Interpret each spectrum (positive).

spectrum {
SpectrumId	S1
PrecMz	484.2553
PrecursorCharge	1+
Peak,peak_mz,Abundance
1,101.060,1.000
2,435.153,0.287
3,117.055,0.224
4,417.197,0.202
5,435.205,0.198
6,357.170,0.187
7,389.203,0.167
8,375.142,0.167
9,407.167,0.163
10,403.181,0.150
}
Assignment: Fragments with one fitting formula: 117.055 C5H9O3+, 101.060 C5H9O2+. It comes off at 524 s.

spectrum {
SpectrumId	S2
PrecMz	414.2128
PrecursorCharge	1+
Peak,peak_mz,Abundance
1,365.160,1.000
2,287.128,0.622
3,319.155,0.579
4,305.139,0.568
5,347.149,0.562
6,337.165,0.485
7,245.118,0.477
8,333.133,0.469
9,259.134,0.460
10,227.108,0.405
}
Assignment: No annotation. It comes off at 524 s.

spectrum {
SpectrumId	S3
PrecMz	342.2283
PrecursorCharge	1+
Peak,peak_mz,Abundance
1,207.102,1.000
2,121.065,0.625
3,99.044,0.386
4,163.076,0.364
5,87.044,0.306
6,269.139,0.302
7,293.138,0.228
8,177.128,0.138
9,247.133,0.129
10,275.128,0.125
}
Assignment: Fragments with one fitting formula: 121.065 C8H9O+, 99.044 C5H7O2+, 87.044 C4H7O2+. It comes off at 525 s.

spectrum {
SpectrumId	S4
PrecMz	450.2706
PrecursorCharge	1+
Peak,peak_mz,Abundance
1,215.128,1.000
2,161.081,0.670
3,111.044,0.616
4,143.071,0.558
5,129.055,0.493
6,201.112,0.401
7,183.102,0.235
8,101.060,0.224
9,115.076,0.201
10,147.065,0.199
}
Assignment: Fragments with one fitting formula: 161.081 C7H13O4+, 147.065 C6H11O4+, 143.071 C7H11O3+, 129.055 C6H9O3+, 115.076 C6H11O2+, 111.044 C6H7O2+, 101.060 C5H9O2+. It comes off at 526 s.

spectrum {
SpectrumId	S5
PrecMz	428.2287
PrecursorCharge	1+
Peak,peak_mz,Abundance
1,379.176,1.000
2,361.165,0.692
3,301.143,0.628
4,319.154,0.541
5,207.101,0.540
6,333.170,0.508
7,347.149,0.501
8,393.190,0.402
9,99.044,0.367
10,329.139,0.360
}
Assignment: Fragments with one fitting formula: 99.044 C5H7O2+. It comes off at 528 s.

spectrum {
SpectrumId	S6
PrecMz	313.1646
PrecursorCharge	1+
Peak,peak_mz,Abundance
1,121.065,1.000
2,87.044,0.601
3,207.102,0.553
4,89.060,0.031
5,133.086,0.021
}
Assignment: Fragments with one fitting formula: 121.065 C8H9O+, 87.044 C4H7O2+. It comes off at 528 s.

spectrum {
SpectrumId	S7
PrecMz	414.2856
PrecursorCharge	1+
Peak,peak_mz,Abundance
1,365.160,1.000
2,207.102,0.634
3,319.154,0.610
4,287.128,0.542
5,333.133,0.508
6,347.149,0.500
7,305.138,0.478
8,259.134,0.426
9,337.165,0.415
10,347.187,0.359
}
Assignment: Not annotated. It comes off at 529 s.

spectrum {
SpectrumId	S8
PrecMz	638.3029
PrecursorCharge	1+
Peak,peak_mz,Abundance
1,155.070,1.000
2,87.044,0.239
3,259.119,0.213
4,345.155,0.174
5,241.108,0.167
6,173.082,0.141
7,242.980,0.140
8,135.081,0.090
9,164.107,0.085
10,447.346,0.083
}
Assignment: Fragments with one fitting formula: 173.082 C8H13O4+, 164.107 C10H14NO+, 155.070 C8H11O3+, 135.081 C9H11O+, 87.044 C4H7O2+. It comes off at 530 s.

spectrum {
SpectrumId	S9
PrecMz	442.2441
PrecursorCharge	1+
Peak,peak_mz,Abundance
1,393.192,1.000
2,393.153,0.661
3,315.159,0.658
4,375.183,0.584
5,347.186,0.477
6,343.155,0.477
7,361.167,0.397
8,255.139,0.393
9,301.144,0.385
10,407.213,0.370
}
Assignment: Not annotated. It comes off at 532 s.

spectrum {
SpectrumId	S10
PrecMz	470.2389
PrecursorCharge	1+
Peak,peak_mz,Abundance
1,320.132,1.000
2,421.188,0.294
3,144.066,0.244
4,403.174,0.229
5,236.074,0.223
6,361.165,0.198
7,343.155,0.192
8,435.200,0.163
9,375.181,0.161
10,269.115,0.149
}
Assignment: Fragments with one fitting formula: 144.066 C6H10NO3+. It comes off at 533 s.

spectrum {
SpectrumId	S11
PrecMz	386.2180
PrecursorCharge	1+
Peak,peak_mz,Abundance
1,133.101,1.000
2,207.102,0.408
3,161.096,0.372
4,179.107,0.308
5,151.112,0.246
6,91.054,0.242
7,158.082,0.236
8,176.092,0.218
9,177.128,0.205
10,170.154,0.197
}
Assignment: Fragments with one fitting formula: 170.154 C10H20NO+, 158.082 C7H12NO3+, 151.112 C10H15O+, 133.101 C10H13+, 91.054 C7H7+. Commonly read as 91.054 (benzyl or tropylium), though other structures fit. It comes off at 533 s.

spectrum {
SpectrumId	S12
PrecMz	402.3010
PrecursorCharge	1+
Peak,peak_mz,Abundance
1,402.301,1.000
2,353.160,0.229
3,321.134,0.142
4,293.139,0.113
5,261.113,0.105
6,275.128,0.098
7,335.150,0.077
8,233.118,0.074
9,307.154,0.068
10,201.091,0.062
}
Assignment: Not annotated. It comes off at 536 s.

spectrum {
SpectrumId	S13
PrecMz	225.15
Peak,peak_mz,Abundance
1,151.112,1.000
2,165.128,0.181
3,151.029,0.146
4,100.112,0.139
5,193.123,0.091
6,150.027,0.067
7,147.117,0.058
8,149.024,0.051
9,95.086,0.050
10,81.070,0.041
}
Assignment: Fragments with one fitting formula: 165.128 C11H17O+, 151.112 C10H15O+, 147.117 C11H15+, 95.086 C7H11+. It comes off at 538 s.

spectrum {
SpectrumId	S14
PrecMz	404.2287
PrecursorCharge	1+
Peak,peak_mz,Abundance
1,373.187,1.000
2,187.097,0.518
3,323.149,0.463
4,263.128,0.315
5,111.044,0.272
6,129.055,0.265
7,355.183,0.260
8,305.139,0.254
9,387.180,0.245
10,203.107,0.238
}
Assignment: Fragments with one fitting formula: 129.055 C6H9O3+, 111.044 C6H7O2+. It comes off at 543 s.

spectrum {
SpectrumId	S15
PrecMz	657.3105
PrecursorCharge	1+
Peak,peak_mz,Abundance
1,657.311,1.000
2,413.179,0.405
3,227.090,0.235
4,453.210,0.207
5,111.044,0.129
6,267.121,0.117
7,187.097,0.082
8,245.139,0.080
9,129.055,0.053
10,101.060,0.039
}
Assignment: Fragments with one fitting formula: 129.055 C6H9O3+, 111.044 C6H7O2+, 101.060 C5H9O2+. It comes off at 543 s.

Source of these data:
Source given for the study: environmental samples
Acquired on: Q Exactive
Preparation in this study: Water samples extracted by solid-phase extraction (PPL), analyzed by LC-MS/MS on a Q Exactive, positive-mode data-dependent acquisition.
Extract: solid-phase extraction (PPL)
Material: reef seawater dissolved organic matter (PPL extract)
Setting: coral reef, Moorea
Data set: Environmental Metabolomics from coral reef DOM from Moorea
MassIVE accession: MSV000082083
